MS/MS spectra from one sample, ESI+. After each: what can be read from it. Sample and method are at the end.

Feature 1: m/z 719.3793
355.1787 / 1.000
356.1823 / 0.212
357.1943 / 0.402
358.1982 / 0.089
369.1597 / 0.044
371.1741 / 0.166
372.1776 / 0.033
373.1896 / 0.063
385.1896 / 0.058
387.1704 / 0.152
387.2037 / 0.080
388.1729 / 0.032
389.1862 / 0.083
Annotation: Tentative formulas, best first: C34H59N2O12S+ (100% of fragment height). Eluted at 3.4 min.

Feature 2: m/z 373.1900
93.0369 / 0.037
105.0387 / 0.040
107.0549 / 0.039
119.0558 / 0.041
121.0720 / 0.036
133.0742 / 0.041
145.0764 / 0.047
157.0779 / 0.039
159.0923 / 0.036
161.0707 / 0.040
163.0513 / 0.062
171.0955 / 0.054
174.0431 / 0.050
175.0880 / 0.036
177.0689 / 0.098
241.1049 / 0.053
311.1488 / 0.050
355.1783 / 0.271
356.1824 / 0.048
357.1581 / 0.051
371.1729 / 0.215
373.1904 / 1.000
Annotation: Neutral losses: H2O to 355.1783. Small ions: 145.0764 C9H9N2+. Eluted at 3.3 min.

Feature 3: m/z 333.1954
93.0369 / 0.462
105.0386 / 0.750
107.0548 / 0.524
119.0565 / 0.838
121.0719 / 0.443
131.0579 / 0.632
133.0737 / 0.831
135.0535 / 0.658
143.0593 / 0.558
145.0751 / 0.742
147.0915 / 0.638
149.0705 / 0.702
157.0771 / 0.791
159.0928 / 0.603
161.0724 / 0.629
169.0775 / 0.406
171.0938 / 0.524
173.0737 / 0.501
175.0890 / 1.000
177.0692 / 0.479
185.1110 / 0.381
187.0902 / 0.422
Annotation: Small ions: 149.0705 C8H9N2O+. Eluted at 3.3 min.

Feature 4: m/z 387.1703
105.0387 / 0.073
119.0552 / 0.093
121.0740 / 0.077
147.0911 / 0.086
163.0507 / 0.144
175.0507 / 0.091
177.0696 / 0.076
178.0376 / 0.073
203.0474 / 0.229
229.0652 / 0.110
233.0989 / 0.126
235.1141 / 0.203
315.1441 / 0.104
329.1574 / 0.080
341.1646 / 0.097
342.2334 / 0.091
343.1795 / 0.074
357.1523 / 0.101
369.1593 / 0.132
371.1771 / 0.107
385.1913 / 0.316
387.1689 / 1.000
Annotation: Neutral losses: H2O to 369.1593, CO2 to 343.1795, CH2O2 to 341.1646. Eluted at 3.3 min.

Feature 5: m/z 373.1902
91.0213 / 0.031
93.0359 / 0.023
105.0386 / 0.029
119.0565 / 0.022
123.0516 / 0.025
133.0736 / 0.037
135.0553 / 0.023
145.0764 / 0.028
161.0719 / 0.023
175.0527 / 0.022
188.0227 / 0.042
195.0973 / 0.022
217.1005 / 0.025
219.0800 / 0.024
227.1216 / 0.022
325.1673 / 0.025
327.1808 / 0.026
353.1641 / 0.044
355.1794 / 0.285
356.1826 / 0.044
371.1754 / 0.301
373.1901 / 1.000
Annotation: Neutral losses: H2O to 355.1794. Small ions: 145.0764 C9H9N2+. Eluted at 3.4 min.

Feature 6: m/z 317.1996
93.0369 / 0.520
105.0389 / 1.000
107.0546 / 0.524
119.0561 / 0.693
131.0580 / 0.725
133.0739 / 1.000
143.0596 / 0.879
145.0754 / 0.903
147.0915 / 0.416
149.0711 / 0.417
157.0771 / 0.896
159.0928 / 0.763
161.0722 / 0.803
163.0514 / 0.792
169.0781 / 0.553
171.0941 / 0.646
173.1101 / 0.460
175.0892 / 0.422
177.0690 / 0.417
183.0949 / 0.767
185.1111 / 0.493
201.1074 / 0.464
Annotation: Not annotated. Eluted at 3.3 min.

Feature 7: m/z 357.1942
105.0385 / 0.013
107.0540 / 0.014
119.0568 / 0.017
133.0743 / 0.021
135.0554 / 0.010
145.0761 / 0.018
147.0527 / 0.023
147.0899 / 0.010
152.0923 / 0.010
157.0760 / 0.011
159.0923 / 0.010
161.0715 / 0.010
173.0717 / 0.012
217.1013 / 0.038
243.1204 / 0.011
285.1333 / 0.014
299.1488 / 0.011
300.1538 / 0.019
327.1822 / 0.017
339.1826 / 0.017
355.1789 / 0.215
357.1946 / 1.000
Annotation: Tentative formulas, best first: C17H30N2O4P+ (51% of fragment height); C22H26N2NaO+ (58% of fragment height). The first would be C17H29N2O4P as [M+H]+. Assuming C17H30N2O4P+: assigned ions: 339.1826 C17H28N2O3P+, 327.1822 C16H28N2O3P+, 161.0715 C9H9N2O+, 145.0761 C9H9N2+, 135.0554 C7H7N2O+. Eluted at 3.4 min.

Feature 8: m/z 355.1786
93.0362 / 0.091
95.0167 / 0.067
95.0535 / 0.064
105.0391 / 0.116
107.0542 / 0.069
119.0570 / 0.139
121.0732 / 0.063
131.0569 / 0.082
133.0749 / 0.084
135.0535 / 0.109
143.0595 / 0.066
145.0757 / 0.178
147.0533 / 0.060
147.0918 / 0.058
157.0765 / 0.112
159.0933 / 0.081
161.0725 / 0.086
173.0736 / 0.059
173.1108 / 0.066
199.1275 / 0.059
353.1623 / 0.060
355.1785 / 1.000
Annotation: Small ions: 145.0757 C9H9N2+. Eluted at 3.3 min.

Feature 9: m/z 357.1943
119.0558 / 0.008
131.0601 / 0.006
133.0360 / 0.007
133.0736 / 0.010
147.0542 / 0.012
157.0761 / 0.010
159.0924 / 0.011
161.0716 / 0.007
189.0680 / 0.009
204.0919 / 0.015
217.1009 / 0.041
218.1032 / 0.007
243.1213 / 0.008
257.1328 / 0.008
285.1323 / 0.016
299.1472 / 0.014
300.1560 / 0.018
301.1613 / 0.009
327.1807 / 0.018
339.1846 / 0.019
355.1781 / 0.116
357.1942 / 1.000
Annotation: Unknown. Eluted at 3.4 min.

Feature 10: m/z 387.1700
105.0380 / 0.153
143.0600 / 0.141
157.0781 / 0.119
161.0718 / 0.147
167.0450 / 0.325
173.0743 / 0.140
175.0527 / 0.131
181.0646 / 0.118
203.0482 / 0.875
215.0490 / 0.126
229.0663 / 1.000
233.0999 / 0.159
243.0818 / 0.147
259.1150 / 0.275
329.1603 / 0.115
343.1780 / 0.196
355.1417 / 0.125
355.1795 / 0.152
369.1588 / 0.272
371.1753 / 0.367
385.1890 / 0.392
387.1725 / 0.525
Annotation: Neutral losses: H2O to 369.1588. Eluted at 3.3 min.

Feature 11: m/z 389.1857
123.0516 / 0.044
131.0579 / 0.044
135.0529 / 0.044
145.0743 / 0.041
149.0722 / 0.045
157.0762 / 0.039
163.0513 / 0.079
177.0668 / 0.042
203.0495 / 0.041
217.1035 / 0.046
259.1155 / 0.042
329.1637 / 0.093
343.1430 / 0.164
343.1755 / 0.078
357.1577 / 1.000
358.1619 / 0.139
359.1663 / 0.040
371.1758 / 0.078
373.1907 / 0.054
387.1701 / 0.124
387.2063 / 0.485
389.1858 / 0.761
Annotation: Neutral losses: CH4O to 357.1577, C2H6O to 343.1430. Eluted at 3.4 min.

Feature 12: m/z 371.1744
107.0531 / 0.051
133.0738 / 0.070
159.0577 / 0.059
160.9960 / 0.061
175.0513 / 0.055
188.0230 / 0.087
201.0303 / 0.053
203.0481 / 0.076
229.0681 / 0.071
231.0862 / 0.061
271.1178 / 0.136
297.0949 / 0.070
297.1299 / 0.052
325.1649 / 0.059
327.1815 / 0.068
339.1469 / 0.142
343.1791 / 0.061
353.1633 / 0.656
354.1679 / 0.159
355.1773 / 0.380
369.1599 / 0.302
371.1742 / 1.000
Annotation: Neutral losses: H2O to 353.1633, CH4O to 339.1469. Eluted at 3.4 min.

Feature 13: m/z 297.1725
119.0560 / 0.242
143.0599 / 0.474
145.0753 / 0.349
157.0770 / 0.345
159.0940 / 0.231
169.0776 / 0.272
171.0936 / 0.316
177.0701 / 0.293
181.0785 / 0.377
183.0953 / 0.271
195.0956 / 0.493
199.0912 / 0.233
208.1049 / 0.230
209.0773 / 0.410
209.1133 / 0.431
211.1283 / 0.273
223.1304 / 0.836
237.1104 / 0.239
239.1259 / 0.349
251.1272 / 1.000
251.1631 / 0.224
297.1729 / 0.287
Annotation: No annotation. Eluted at 3.4 min.

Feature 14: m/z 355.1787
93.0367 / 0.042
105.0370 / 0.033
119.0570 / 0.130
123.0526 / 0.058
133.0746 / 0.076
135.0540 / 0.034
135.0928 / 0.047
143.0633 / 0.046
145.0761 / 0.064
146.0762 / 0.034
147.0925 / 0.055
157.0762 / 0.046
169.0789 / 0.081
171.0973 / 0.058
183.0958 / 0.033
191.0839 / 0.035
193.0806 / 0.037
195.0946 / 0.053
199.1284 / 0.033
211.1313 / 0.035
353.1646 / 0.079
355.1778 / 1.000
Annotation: Small ions: 145.0761 C9H9N2+. Eluted at 3.2 min.

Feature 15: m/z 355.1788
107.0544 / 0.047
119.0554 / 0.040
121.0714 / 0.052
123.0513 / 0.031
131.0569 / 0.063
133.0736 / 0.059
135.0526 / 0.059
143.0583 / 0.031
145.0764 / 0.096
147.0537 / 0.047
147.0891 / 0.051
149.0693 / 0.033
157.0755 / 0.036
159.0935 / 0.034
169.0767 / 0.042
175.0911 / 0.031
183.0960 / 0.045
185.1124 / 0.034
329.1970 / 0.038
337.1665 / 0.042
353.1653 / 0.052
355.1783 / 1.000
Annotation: Neutral losses: H2O to 337.1665. Small ions: 145.0764 C9H9N2+. Eluted at 3.2 min.

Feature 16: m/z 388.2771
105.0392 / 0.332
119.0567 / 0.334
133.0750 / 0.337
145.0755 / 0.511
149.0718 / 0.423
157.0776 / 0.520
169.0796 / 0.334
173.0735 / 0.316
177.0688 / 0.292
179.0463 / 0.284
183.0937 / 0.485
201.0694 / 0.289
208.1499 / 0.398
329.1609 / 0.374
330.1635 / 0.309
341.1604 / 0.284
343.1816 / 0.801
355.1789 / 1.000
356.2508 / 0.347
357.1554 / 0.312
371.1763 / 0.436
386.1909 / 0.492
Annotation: Neutral losses: CH4O to 356.2508. Small ions: 145.0755 C9H9N2+. Eluted at 3.5 min.

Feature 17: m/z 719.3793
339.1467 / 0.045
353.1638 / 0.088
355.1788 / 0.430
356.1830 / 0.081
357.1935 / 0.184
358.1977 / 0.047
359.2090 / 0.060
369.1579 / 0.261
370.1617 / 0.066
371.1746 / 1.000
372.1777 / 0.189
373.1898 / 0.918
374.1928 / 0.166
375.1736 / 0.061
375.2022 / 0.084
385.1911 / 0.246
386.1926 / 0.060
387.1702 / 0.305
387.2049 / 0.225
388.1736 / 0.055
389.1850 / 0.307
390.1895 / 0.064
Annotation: Tentative formulas, best first: C34H59N2O12S+ (100% of fragment height). Eluted at 3.2 min.

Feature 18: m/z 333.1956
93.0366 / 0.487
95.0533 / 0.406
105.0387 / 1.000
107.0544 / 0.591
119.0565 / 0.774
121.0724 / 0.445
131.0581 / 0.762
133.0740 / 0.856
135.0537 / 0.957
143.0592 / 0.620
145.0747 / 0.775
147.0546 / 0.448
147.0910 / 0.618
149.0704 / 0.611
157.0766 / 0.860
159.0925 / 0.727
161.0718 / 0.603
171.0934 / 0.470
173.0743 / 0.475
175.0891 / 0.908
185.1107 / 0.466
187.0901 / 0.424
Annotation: Unknown. Eluted at 3.2 min.

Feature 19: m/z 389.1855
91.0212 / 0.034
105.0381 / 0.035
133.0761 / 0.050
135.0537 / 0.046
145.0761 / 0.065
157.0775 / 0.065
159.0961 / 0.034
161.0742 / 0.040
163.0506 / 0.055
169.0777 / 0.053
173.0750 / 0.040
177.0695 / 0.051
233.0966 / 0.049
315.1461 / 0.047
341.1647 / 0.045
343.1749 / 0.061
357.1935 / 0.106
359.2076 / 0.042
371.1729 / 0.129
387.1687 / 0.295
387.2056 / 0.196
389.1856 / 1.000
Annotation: Small ions: 145.0761 C9H9N2+. Eluted at 3.2 min.

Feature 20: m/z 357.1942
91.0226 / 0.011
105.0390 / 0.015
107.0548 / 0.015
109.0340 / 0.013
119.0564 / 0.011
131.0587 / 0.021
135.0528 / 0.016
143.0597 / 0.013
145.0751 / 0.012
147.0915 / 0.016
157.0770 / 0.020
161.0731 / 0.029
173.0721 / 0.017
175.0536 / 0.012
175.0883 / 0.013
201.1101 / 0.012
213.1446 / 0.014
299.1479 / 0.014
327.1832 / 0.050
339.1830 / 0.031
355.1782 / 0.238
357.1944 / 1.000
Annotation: Neutral losses: H2O to 339.1830, CH2O to 327.1832. Tentative formulas, best first: C17H30N2O4P+ (52% of fragment height). The first would be C17H29N2O4P as [M+H]+. Assuming C17H30N2O4P+: fragments: 339.1830 C17H28N2O3P+, 327.1832 C16H28N2O3P+, 145.0751 C9H9N2+. Eluted at 3.4 min.

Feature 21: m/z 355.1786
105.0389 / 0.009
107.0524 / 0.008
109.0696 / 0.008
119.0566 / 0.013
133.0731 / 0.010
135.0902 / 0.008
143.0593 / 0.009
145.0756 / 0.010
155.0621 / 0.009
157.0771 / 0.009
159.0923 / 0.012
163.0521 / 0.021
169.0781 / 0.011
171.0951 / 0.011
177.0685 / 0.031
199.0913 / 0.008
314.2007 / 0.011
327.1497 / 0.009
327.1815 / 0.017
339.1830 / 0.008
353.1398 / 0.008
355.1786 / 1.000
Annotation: Small ions: 145.0756 C9H9N2+. Eluted at 3.3 min.

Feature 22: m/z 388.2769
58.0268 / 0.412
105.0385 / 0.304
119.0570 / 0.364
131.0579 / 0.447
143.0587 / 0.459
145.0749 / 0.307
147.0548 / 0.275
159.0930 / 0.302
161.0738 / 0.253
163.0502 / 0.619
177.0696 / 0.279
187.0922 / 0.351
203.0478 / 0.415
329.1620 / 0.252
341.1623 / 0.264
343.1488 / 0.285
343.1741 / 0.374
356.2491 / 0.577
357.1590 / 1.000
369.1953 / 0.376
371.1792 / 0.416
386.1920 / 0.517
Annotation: Neutral losses: CH4O to 356.2491. Small ions: 147.0548 C8H7N2O+. Eluted at 3.4 min.

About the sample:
Source: Sarcophyton glaucum
MS platform: maXis
Extract: dichloromethane-methanol (1:1)
Material: soft coral crude extract
Latitude and longitude as deposited: 7.54 N, 134.47 E
Method: C18 reverse phase, ESI positive, maXis
Setting: West Channel
Strain: S. glaucum clade D
Data set: Sarcophyton coral samples from Palau
